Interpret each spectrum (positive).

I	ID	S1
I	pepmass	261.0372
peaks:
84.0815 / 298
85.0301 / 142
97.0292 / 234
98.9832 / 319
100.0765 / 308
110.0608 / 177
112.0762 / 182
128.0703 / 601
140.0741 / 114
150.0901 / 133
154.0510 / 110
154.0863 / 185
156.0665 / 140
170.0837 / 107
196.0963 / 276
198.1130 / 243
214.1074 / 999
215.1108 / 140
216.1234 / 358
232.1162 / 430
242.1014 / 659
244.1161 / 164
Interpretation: Neutral losses: C6H10O5 to 98.9832. Small ions: 112.0762 C6H10NO+, 110.0608 C6H8NO+, 100.0765 C5H10NO+, 97.0292 C5H5O2+, 84.0815 C5H10N+. Commonly read as 84.0815 (lysine or pipecolate immonium), though other structures fit. Formula: undetermined. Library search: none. Eluted at 18 s.

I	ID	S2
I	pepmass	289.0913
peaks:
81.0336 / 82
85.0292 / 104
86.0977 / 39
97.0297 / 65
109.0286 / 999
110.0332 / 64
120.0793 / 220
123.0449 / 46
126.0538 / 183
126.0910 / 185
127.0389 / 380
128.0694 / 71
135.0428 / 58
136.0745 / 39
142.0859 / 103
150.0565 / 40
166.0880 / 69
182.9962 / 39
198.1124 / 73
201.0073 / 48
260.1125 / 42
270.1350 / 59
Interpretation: Neutral losses: C6H10O5 to 127.0389, C6H12O6 to 109.0286. Small ions: 85.0292 C4H5O2+. Formula: undetermined. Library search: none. Eluted at 36 s.

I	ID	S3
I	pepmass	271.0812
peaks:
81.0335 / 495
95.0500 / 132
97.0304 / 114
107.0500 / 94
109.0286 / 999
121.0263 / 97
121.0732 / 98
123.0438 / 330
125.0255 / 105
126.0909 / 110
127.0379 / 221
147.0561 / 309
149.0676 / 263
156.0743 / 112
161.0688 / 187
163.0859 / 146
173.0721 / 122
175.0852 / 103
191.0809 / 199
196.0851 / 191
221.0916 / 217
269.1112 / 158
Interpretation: Neutral losses: C6H10O5 to 109.0286, C6H8O6 to 95.0500. Tentative composition C12H15O7+. Another ion of the same compound would help confirm this. Some main peaks are unassigned, so the spectrum may be mixed. Eluted at 37 s.

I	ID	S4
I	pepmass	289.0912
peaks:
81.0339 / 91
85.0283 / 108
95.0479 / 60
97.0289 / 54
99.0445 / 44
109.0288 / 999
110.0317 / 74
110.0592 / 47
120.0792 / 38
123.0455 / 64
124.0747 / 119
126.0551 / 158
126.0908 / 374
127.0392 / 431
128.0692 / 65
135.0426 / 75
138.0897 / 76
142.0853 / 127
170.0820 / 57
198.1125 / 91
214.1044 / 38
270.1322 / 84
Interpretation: Neutral losses: C6H10O5 to 127.0392, C6H12O6 to 109.0288. Composition C12H17O8+; not identified further. A better scan would help confirm this. Confidence 0.96. Eluted at 38 s.

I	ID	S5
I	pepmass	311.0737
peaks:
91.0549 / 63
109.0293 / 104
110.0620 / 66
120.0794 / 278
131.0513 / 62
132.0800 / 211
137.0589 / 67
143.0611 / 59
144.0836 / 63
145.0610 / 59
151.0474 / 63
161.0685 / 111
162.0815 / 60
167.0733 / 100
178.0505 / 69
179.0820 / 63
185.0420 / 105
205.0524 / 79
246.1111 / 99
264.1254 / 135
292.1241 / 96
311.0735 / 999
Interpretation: Small ions: 132.0800 C9H10N+, 109.0293 C6H5O2+, 91.0549 C7H7+. Commonly read as 91.0549 (benzyl or tropylium), though other structures fit. Formula: undetermined. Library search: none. Eluted at 39 s.

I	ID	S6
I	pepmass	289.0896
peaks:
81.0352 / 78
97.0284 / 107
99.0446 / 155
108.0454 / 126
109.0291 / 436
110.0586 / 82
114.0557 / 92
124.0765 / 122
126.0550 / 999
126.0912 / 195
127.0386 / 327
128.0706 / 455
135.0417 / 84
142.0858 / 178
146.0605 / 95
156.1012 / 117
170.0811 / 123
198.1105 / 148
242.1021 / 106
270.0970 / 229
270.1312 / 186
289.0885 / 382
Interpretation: Small ions: 124.0765 C7H10NO+, 114.0557 C5H8NO2+, 109.0291 C6H5O2+, 99.0446 C5H7O2+. Formula: undetermined. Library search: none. Eluted at 42 s.

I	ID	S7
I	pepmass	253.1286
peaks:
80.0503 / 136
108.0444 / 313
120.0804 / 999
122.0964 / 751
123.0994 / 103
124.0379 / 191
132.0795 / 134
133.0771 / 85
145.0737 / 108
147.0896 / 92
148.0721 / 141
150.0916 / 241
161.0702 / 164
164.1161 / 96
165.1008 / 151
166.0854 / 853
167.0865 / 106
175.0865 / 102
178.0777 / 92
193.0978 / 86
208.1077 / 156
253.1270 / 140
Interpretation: Neutral losses: CH3NO to 208.1077. Ion C11H17N4O3+, likely [M+H]+ of C11H16N4O3; structure open. Confidence 0.81. Eluted at 44 s.

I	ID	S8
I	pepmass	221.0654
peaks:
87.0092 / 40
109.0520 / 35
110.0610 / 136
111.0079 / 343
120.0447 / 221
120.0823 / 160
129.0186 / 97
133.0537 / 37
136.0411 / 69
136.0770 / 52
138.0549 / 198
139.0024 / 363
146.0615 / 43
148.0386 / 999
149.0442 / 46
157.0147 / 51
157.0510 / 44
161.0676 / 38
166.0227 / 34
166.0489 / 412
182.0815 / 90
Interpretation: Formula: undetermined. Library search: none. Eluted at 54 s.

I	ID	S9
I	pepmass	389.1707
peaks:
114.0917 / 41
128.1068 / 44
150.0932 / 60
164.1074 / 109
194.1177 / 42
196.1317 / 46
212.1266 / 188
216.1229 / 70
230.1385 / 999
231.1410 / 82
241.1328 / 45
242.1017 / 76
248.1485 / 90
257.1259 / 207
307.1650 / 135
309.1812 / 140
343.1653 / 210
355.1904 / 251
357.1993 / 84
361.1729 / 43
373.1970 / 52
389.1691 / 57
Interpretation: Neutral losses: CH2O2 to 343.1653. Small ions: 164.1074 C10H14NO+. Formula: undetermined. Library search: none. Eluted at 61 s.

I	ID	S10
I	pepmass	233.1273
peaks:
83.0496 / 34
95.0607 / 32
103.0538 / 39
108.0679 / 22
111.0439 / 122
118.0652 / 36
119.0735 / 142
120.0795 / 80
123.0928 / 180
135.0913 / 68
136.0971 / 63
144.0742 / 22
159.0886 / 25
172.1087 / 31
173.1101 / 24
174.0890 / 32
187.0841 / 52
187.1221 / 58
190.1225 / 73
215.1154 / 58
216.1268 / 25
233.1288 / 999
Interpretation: Neutral losses: HNCO to 190.1225, CH2O2 to 187.1221. Assigned ions: 190.1225 C12H16NO+, 187.1221 C12H15N2+, 135.0913 C8H11N2+, 111.0439 C6H7O2+. Composition C13H17N2O2+; not identified further. Confidence 0.92. Eluted at 65 s.

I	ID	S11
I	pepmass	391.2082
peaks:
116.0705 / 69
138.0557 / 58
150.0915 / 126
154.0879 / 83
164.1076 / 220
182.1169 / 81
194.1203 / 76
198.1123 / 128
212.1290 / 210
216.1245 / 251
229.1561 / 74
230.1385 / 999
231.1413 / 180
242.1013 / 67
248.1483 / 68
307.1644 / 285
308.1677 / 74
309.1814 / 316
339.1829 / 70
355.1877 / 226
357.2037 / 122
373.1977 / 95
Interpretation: Neutral losses: 2 H2O to 355.1877. Ion C17H31N2O8+, likely [M+H]+ of C17H30N2O8; structure open. Confidence 0.90. Eluted at 73 s.
Structure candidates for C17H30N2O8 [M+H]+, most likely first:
  CC(C)CC(NCC(=O)C(O)C(O)C(O)CO)C(=O)N1CCCC1C(=O)O (in silico): 17%
  CCC(C)C(NCC(=O)C(O)C(O)C(O)CO)C(=O)N1CCCC1C(=O)O (in silico): 3%
  other: 80%

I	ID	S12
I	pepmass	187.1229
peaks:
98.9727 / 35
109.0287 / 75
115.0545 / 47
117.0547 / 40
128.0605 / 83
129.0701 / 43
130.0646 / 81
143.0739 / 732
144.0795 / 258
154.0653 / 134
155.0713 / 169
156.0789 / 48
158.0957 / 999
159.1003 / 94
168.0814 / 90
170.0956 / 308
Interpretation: Neutral losses: NH3 to 170.0956. Fragment formulas: 170.0956 C12H12N+, 158.0957 C11H12N+, 130.0646 C9H8N+. Tentatively Tetrahydroharman, CC1NCCc2c1[nH]c1ccccc21 (C12H14N2, [M+H]+). Confidence 0.63. Eluted at 180 s.
Structure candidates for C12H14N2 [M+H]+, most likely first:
  Tetrahydroharman, CC1NCCc2c1[nH]c1ccccc21: 63%
  1-methyl-2,3,4,5-tetrahydro-1H-pyrido[4,3-b]indole, CC1NCCc2[nH]c3ccccc3c21: 6%
  other: 31%

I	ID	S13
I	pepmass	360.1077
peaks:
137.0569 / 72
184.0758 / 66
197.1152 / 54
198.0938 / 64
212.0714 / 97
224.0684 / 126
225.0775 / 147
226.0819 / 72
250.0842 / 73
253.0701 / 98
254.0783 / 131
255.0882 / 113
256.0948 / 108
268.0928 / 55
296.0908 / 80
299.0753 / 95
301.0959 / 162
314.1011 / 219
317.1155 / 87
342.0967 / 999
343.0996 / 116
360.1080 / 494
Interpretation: Neutral losses: H2O to 342.0967, CH2O2 to 314.1011. Ion C18H18NO7+, likely [M+H]+ of C18H17NO7; structure open. A better scan would help confirm this. Confidence 0.90. Eluted at 208 s.
Structure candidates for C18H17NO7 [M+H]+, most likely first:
  Clovamide, O=C(C=Cc1ccc(O)c(O)c1)NC(Cc1ccc(O)c(O)c1)C(=O)O: 30%
  other: 70%

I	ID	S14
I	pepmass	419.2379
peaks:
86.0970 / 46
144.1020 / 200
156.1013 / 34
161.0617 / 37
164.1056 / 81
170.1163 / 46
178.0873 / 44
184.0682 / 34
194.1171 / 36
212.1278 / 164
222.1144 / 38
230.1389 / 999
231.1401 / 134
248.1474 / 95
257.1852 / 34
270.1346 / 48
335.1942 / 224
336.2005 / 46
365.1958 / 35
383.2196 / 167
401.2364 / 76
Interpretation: Assigned ions: 383.2196 C19H31N2O6+, 270.1346 C13H20NO5+, 230.1389 C11H20NO4+, 212.1278 C11H18NO3+, 144.1020 C7H14NO2+, 86.0970 C5H12N+. Ion C19H35N2O8+, likely [M+H]+ of C19H34N2O8; structure open. Confidence 0.80. Eluted at 219 s.

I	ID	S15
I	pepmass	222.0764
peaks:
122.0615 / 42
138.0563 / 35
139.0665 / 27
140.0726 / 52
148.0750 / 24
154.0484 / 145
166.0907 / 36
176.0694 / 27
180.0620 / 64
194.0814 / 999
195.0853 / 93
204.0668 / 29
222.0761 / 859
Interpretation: Neutral losses: CO to 194.0814. Tentative composition C11H12NO4+. The call may need more than this one scan. Confidence 0.77. Eluted at 229 s.

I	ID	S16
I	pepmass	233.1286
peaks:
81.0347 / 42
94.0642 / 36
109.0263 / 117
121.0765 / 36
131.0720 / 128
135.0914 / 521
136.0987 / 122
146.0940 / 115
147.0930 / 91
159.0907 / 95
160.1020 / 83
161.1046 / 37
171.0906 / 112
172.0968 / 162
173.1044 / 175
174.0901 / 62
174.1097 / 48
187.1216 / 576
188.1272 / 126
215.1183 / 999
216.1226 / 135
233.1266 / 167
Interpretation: Neutral losses: H2O to 215.1183. Likely Tryptophan ethyl ester, CCOC(=O)C(N)Cc1c[nH]c2ccccc12 (C13H16N2O2, [M+H]+). A better scan would help confirm this. Confidence 0.71. Eluted at 230 s.
Structure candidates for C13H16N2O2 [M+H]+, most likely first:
  Tryptophan ethyl ester, CCOC(=O)C(N)Cc1c[nH]c2ccccc12: 71%
  other: 29%

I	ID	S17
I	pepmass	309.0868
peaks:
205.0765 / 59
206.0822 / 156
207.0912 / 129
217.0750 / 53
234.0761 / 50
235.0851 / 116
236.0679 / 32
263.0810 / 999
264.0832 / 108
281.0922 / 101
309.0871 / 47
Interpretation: Neutral losses: CO to 281.0922, CH2O2 to 263.0810, C2H2O3 to 235.0851. Likely Flazin, O=C(O)c1cc2c([nH]c3ccccc32)c(-c2ccc(CO)o2)n1 (C17H12N2O4, [M+H]+). Confidence 0.81. Eluted at 275 s.
Structure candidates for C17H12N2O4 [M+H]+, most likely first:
  Flazin, O=C(O)c1cc2c([nH]c3ccccc32)c(-c2ccc(CO)o2)n1: 81%
  other: 19%

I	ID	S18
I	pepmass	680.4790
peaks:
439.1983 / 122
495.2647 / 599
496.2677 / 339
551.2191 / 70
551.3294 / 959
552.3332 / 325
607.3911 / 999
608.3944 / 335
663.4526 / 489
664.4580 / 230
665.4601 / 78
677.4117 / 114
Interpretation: Neutral losses: NH3 to 663.4526. Fragments: 663.4526 C42H64O4P+, 607.3911 C38H56O4P+, 551.3294 C34H48O4P+, 495.2647 C30H40O4P+. Likely Tris(2,4-di-tert-butylphenyl)phosphate, CC(C)(C)c1ccc(OP(=O)(Oc2ccc(C(C)(C)C)cc2C(C)(C)C)Oc2ccc(C(C)(C)C)cc2C(C)(C)C)c(C(C)(C)C)c1 (C42H63O4P, [M+NH4]+). Confidence 0.80. Eluted at 708 s.
Structure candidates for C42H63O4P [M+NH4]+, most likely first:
  Tris(2,4-di-tert-butylphenyl)phosphate, CC(C)(C)c1ccc(OP(=O)(Oc2ccc(C(C)(C)C)cc2C(C)(C)C)Oc2ccc(C(C)(C)C)cc2C(C)(C)C)c(C(C)(C)C)c1: 80%
  other: 20%

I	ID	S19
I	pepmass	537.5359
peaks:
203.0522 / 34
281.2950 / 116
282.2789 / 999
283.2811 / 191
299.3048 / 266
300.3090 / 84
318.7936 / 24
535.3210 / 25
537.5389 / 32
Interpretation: [M+H]+ of C34H68N2O2; a weak lead is N-[2-(hexadecanoylamino)ethyl]hexadecanamide, CCCCCCCCCCCCCCCC(=O)NCCNC(=O)CCCCCCCCCCCCCCC or something close to it. A better scan would help confirm this. Confidence 0.60. Eluted at 718 s.
Structure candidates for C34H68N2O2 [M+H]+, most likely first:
  N-[2-(hexadecanoylamino)ethyl]hexadecanamide, CCCCCCCCCCCCCCCC(=O)NCCNC(=O)CCCCCCCCCCCCCCC: 60%
  other: 40%

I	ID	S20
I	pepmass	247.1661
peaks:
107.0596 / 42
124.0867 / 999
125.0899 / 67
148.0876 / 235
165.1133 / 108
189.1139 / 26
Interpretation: Fragment formulas: 165.1133 C8H13N4+, 148.0876 C8H10N3+, 124.0867 C6H10N3+. Tentative composition C12H19N6+. Confidence 0.74. Eluted at 790 s.

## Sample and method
Source given for the study: food metagenome
MS platform: maXis
Food category: food_source_plant
Method: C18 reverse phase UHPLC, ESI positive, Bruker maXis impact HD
Extract: ethanol-water (9:1)
Material: Balsamic_vinegar
Setting: liquid
Dataset: GFOP - Food - Beverage - Data set 1
Repository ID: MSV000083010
